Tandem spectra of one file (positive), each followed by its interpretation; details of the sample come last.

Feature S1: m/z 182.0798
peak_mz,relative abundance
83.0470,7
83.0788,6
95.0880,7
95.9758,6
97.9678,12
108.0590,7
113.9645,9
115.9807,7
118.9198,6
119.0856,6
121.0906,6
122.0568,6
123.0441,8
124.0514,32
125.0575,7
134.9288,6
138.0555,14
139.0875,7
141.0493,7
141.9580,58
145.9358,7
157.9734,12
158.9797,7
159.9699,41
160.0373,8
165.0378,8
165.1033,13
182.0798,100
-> By mass alone: 138.0555 C7H8NO2+, 123.0441 C7H7O2+, 119.0856 C9H11+. Formula: undetermined. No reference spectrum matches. Elutes at 109 s.

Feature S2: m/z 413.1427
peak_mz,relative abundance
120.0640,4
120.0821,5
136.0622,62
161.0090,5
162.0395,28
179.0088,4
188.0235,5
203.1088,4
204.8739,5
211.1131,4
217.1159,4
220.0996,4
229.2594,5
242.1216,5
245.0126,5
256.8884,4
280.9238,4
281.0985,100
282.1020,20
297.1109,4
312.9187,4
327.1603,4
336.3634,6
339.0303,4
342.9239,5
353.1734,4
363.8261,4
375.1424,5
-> Tentatively N6-Threonylcarbamoyladenosine, CC(O)C(NC(=O)Nc1ncnc2c1ncn2C1OC(CO)C(O)C1O)C(=O)O (C15H20N6O8, [M+H]+). Class: Purine nucleosides. Elutes at 109 s.
Fragment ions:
- 136.0622 C5H6N5+
- 162.0395 C5H8NO5+
Possible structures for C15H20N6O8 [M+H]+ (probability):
- 60% N6-Threonylcarbamoyladenosine, CC(O)C(NC(=O)Nc1ncnc2c1ncn2C1OC(CO)C(O)C1O)C(=O)O
- 6% CC(O)C(NC(=O)Nc1ncnc2c1ncn2C1(CO)OCC(O)C1O)C(=O)O
- 4% CC(O)C(NC(=O)Nc1ncnc2c1ncn2C1(O)COC(CO)C1O)C(=O)O
- 30% none of these

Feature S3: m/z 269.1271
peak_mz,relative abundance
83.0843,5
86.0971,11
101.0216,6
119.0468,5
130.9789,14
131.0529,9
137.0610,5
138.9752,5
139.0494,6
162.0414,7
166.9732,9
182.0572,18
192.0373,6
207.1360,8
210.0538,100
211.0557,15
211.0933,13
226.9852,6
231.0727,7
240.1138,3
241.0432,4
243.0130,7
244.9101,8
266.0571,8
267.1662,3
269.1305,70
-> Losses from the precursor: C3H9N to 210.0538. By mass alone: 86.0971 C5H12N+. Formula: undetermined. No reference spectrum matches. Elutes at 110 s.

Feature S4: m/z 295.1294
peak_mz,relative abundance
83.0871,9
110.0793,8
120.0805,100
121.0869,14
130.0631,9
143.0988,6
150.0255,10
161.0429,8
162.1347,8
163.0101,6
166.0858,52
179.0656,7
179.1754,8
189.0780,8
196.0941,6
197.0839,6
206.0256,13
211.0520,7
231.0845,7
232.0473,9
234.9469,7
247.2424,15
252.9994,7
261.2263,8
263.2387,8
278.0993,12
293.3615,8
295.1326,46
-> Tentatively Glutamylphenylalanine, NC(CCC(=O)NC(Cc1ccccc1)C(=O)O)C(=O)O (C14H18N2O5, [M+H]+). Elutes at 112 s.
Fragment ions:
- 120.0805 C8H10N+
- 121.0869 C5H13O3+
- 166.0858 C9H12NO2+
- 179.0656 C5H11N2O5+
Possible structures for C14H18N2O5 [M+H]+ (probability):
- 58% Glutamylphenylalanine, NC(CCC(=O)NC(Cc1ccccc1)C(=O)O)C(=O)O
- 42% none of these

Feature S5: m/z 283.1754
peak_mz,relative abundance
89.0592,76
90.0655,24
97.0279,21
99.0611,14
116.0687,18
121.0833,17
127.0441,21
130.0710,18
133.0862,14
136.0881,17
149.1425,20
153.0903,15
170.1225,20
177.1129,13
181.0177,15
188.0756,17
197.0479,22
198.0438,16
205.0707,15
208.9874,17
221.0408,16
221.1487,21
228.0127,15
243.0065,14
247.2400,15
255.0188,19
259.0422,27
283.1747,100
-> Composition C12H27O7+; not identified further. This scan alone may not settle the call. Some main peaks are unassigned, so the spectrum may be mixed. Elutes at 112 s.

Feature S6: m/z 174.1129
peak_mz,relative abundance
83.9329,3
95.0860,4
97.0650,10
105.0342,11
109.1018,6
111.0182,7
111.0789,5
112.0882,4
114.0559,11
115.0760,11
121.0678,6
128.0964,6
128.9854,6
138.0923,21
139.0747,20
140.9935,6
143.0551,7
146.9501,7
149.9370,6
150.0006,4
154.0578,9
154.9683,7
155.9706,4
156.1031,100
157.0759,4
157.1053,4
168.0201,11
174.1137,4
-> Likely formula C8H15NO3 ([M+H]+, ion C8H16NO3+). Elutes at 113 s.

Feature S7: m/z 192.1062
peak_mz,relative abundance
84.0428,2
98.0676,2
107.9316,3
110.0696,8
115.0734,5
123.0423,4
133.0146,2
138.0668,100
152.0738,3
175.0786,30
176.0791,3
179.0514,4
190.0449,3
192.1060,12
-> Ion formula probably C8H18NO2S+. This scan alone may not settle the call. Some main peaks are unassigned, so the spectrum may be mixed. Elutes at 116 s.

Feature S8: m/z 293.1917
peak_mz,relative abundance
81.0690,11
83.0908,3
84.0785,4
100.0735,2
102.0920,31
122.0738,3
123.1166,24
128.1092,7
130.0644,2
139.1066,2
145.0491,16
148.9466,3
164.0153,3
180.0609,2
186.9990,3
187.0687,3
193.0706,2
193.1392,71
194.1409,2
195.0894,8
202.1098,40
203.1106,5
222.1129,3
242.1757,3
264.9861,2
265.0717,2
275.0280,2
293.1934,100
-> By mass alone: 123.1166 C9H15+, 102.0920 C5H12NO+. Formula: undetermined. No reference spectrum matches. Elutes at 116 s.

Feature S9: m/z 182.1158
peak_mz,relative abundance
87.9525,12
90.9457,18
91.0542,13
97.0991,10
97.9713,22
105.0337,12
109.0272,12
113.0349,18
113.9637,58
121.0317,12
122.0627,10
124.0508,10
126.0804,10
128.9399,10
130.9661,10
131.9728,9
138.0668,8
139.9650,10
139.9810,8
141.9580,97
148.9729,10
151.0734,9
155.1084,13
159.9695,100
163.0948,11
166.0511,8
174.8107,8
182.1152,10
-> Ion formula probably C8H17NNaO2+. This ion alone may not settle the call. Some main peaks are unassigned, so the spectrum may be mixed. Elutes at 116 s.

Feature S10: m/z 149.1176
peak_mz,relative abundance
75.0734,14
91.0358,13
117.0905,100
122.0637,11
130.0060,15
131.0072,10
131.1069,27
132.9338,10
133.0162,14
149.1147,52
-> Losses from the precursor: H2O to 131.1069, CH4O to 117.0905. Formula candidates: C7H17O3+ (38% of fragment height). The first would be C7H16O3 as [M+H]+. Under C7H17O3+: main product ions: 131.1069 C7H15O2+, 117.0905 C6H13O2+. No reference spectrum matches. Elutes at 118 s.

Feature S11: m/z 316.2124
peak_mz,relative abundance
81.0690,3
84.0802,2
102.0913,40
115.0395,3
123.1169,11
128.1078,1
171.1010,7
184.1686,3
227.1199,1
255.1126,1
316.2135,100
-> Likely formula C16H29NO5 ([M+H]+, ion C16H30NO5+). Class: Fatty Acyls. Elutes at 119 s.
Fragment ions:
- 81.0690 C6H9+
- 102.0913 C5H12NO+
- 115.0395 C5H7O3+
- 123.1169 C9H15+
- 171.1010 C9H15O3+
- 184.1686 C11H22NO+
- 316.2135 C16H30NO5+ (precursor)
Possible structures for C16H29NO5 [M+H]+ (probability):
- 6% COC(=O)CCC(=O)OCCN1C(C)(C)CC(O)CC1(C)C
- 3% CC1(C)CC(OC(=O)CCCC(=O)O)CC(C)(C)N1CCO (in silico)
- 3% COC(=O)CCC(=O)OC1CC(C)(C)N(CCO)C(C)(C)C1 (in silico)
- 88% none of these

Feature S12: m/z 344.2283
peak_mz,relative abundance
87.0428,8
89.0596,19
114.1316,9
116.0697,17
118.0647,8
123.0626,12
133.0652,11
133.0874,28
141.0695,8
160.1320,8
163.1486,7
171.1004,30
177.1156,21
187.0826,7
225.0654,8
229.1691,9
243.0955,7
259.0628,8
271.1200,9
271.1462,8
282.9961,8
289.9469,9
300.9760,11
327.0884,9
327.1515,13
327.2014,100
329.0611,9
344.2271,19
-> Composition C14H34NO8+; not identified further. Class: Organooxygen compounds. This scan alone may not settle the call. Elutes at 120 s.
Fragment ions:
- 89.0596 C4H9O2+
- 133.0652 C9H9O+
- 141.0695 C11H9+
- 163.1486 C12H19+
- 177.1156 C11H15NO+•
- 327.2014 C14H31O8+ (NH3 lost)
- 344.2271 C14H34NO8+ (precursor)

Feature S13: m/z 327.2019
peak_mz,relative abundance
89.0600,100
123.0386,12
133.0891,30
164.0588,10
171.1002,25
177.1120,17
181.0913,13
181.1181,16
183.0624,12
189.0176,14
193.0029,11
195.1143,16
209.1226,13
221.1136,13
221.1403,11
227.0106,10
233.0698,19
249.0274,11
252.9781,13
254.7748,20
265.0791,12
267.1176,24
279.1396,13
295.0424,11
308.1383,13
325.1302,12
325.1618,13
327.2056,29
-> Tentatively heptaethylene glycol, OCCOCCOCCOCCOCCOCCOCCO (C14H30O8, [M+H]+). Some main peaks are unassigned, so the spectrum may be mixed. Elutes at 120 s.

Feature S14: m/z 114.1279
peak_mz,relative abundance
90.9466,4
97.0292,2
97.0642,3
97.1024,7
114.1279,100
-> Composition C7H16N+; not identified further. Elutes at 121 s.

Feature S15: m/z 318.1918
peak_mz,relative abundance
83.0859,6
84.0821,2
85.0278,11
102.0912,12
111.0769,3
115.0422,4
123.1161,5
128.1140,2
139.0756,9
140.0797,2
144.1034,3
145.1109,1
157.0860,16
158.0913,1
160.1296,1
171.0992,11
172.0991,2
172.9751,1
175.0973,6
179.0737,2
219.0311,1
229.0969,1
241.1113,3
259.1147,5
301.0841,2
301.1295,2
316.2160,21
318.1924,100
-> Ion formula probably C15H28NO6+. Elutes at 121 s.
Fragment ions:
- 83.0859 C6H11+
- 85.0278 C4H5O2+
- 102.0912 C5H12NO+
- 115.0422 C8H5N+•
- 123.1161 C9H15+
- 139.0756 C8H11O2+
- 157.0860 C8H13O3+
- 175.0973 C8H15O4+
- 318.1924 C15H28NO6+ (precursor)

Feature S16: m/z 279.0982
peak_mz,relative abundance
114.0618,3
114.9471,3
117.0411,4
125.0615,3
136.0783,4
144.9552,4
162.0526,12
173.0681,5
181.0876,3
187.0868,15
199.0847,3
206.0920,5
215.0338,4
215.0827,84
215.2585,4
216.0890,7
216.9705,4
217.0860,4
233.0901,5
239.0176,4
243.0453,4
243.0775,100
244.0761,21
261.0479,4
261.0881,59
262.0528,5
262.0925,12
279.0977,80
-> Ion formula probably C13H15N2O5+. This scan alone may not settle the call. Elutes at 122 s.

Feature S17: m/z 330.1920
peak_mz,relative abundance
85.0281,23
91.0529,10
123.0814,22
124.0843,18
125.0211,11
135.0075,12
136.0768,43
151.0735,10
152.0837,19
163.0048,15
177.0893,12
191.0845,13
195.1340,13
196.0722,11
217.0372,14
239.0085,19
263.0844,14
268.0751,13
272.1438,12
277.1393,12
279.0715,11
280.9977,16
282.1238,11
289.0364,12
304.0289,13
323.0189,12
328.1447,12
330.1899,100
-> By mass alone: 85.0281 C4H5O2+. Formula: undetermined. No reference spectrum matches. Elutes at 126 s.

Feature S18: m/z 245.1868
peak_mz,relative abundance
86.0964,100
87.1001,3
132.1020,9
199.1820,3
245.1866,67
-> Tentatively H-Leu-Ile-OH, CCC(C)C(NC(=O)C(N)CC(C)C)C(=O)O or a related isomer (C12H24N2O3, [M+H]+). Class: Carboxylic acids and derivatives. Elutes at 127 s.
Fragment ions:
- 86.0964 C5H12N+
- 132.1020 C6H14NO2+
- 245.1866 C12H25N2O3+ (precursor)
Possible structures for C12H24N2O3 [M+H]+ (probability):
- 6% Isoleucylisoleucine, CCC(C)C(N)C(=O)NC(C(=O)O)C(C)CC
- 5% Leucylleucine, CC(C)CC(N)C(=O)NC(CC(C)C)C(=O)O
- 5% H-Leu-Ile-OH, CCC(C)C(NC(=O)C(N)CC(C)C)C(=O)O
- 4% H-Ile-Leu-OH, CCC(C)C(N)C(=O)NC(CC(C)C)C(=O)O
- 80% none of these

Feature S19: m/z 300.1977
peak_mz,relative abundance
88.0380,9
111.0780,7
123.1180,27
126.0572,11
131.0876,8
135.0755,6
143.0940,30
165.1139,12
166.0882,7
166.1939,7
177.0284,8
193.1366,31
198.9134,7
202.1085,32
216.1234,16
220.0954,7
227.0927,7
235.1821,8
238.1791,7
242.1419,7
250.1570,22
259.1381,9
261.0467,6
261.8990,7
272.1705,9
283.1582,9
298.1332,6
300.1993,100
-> Formula: undetermined. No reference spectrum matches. Elutes at 127 s.

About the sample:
Source: Homo sapiens
MS platform: maXis 4G
Preparation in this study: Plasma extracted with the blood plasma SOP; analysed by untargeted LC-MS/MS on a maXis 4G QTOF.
Material: blood plasma
Clinical group: healthy
Title: Nobel twin study blood plasma
